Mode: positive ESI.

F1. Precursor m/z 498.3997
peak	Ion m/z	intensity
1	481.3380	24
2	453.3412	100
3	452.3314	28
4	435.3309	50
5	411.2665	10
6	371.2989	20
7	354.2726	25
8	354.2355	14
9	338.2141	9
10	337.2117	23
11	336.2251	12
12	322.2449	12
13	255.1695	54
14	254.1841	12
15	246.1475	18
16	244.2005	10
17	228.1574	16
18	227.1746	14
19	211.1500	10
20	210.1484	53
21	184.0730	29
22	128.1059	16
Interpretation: Best ion formula, uncertain: C25H56NO8+. The call may need more than this one scan. RT = 236 s.
Annotated peaks: 184.0730 = C9H12O4+•; 210.1484 = C12H20NO2+; 435.3309 = C23H47O7+ (loss of C2H9NO); 453.3412 = C23H49O8+ (loss of C2H7N)

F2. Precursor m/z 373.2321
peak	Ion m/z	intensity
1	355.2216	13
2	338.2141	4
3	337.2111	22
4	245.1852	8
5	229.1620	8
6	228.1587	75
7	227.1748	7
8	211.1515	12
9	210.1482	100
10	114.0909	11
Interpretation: [M+H]+ of C18H32N2O6; best candidate, uncertain: O=C(O)CCCCC(=O)NCCCCCCNC(=O)CCCCC(=O)O. RT = 230 s.
Ranked candidates for C18H32N2O6 [M+H]+: O=C(O)CCCCC(=O)NCCCCCCNC(=O)CCCCC(=O)O 0.68; CC1(C)OC(=O)N(CCCCCCN2C(=O)OC(C)(C)C2(C)O)C1(C)O 0.04; other 0.28
Annotated peaks: 114.0909 = C6H12NO+; 210.1482 = C12H20NO2+; 227.1748 = C12H23N2O2+; 228.1587 = C12H22NO3+; 245.1852 = C12H25N2O3+; 337.2111 = C18H29N2O4+ (loss of 2 H2O); 355.2216 = C18H31N2O5+ (loss of H2O)

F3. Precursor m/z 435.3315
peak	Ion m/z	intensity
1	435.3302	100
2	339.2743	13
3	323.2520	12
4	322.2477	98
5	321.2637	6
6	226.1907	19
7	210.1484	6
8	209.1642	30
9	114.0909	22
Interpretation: Best ion formula, uncertain: C24H43N4O3+. RT = 238 s.
Annotated peaks: 114.0909 = C6H12NO+; 209.1642 = C12H21N2O+; 210.1484 = C12H20NO2+; 226.1907 = C12H24N3O+; 321.2637 = C18H33N4O+; 322.2477 = C18H32N3O2+; 339.2743 = C18H35N4O2+ (loss of C6H8O); 435.3302 = precursor

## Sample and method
Source given for the study: environmental samples
Mass spectrometer: LTQ Orbitrap Elite
Material: sea spray aerosol on filter
Title: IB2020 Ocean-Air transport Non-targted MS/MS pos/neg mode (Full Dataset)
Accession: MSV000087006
